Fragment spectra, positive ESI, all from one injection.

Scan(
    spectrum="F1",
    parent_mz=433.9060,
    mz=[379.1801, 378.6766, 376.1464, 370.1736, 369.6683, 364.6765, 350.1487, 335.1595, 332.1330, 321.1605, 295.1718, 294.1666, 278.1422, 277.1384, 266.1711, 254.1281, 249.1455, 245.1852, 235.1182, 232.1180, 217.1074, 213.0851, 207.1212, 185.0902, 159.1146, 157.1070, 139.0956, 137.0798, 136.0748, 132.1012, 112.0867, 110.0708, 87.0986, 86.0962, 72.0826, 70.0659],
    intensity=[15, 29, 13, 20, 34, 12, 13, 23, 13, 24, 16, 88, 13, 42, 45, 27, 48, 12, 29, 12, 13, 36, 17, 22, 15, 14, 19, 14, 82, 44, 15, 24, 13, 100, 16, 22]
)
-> Fragments with one fitting formula: 157.1070 C6H13N4O+, 86.0962 C5H12N+. Eluted at 3.8 min.

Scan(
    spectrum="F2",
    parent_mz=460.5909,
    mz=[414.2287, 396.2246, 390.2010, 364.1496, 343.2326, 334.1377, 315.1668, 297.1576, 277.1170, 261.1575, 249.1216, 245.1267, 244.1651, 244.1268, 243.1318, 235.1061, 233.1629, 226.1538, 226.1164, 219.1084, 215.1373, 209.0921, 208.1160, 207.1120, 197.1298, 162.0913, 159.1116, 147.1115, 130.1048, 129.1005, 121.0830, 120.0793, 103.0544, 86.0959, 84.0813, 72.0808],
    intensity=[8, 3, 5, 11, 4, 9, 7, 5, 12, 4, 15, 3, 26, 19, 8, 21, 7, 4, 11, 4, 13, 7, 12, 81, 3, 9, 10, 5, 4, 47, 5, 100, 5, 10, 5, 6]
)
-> Fragments with one fitting formula: 120.0793 C8H10N+, 103.0544 C8H7+, 86.0959 C5H12N+, 72.0808 C4H10N+. Eluted at 3.7 min.

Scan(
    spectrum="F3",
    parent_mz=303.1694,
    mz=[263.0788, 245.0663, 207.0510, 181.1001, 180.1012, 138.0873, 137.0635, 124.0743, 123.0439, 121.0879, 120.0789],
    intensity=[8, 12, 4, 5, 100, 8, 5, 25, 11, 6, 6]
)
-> Main product ions: 181.1001 C14H13+, 180.1012 C10H14NO2+, 124.0743 C7H10NO+, 123.0439 C7H7O2+. Best ion formula, uncertain: C17H23N2O3+. Confidence 0.53. Eluted at 3.6 min.

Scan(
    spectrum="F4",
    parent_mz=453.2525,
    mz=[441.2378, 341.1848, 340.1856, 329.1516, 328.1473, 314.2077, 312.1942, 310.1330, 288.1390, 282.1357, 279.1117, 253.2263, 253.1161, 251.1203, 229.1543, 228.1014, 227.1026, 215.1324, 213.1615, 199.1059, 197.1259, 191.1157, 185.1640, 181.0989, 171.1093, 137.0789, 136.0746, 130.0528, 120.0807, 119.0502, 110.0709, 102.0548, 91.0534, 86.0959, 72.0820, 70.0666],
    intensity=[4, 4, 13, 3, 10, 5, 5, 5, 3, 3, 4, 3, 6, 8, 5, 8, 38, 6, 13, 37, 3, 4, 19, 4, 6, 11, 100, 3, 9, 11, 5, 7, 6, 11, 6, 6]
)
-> Fragments with one fitting formula: 120.0807 C8H10N+, 102.0548 C4H8NO2+, 91.0534 C7H7+, 86.0959 C5H12N+. Eluted at 3.6 min.

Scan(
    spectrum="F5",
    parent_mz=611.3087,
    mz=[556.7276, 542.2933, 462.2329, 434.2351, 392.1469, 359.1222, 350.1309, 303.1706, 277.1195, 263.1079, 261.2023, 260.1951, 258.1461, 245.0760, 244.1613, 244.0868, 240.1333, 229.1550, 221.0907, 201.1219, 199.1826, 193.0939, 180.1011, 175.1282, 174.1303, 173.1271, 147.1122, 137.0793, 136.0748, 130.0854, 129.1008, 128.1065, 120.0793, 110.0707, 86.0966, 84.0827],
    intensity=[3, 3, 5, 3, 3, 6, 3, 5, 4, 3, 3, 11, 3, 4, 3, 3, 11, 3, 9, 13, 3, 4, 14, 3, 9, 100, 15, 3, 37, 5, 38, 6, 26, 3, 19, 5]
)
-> Best ion formula, uncertain: C30H44N4NaO8+. Another ion of the same compound would help confirm this. Confidence 0.60. Eluted at 3.6 min.

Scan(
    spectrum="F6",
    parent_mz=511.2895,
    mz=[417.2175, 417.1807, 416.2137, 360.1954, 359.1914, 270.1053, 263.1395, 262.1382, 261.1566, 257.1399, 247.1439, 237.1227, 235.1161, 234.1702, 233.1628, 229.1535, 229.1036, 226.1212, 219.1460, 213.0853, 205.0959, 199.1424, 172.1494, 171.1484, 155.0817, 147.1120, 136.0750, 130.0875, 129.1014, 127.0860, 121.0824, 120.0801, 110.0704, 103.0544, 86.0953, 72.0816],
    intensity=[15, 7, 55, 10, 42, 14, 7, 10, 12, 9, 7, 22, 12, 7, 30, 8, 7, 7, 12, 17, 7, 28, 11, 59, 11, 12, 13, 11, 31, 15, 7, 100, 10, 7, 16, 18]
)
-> Fragments with one fitting formula: 171.1484 C9H19N2O+, 147.1120 C6H15N2O2+, 136.0750 C8H10NO+, 127.0860 C6H11N2O+, 120.0801 C8H10N+, 110.0704 C5H8N3+, 103.0544 C8H7+, 86.0953 C5H12N+. Eluted at 3.8 min.

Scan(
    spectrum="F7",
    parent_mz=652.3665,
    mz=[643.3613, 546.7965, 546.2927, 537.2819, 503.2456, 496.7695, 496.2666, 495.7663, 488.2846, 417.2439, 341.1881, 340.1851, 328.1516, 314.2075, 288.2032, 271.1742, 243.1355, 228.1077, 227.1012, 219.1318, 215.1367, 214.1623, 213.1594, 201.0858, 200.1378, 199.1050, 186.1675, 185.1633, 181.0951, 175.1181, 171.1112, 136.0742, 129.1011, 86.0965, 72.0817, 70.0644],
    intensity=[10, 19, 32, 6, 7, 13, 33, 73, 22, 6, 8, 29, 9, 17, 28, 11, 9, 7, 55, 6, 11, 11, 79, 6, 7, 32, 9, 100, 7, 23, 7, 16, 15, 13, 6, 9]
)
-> Fragments with one fitting formula: 86.0965 C5H12N+, 70.0644 C4H8N+. Eluted at 3.7 min.

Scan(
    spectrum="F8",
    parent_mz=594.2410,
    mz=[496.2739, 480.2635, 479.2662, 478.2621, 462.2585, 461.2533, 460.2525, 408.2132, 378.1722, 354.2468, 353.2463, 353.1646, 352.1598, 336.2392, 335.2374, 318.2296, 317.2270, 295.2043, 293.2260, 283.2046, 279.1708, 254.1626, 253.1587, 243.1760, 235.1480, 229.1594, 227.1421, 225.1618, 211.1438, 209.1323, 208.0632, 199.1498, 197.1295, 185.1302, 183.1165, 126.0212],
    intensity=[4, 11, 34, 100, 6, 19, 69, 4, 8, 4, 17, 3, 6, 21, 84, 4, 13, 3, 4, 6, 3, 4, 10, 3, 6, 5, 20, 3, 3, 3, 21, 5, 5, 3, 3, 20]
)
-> Fragment formulas: 335.2374 C21H35OS+, 208.0632 C7H14NO4S+. C26H44NO10S2+; most likely C26H43NO10S2 as [M+H]+. No structure assigned. Class: Steroids and steroid derivatives. Confidence 0.86. Eluted at 3.8 min.
Chance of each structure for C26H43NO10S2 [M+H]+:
- 4% CC(CCC(=O)NCCS(=O)(=O)O)C1CCC2C3C(=O)CC4CC(OS(=O)(=O)O)CCC4(C)C3CC(O)C12C (in silico)
- 3% CC(CCC(=O)NCCS(=O)(=O)O)C1CCC2C3C(OS(=O)(=O)O)CC4CC(=O)CCC4(C)C3CC(O)C12C (in silico)
- 3% CC(CCC(=O)NCCS(=O)(=O)O)C1CCC2C3C(O)CC4CC(=O)CCC4(C)C3CC(OS(=O)(=O)O)C12C (in silico)
- 90% something else

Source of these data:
Species: Mus musculus
Acquired on: impact
Method: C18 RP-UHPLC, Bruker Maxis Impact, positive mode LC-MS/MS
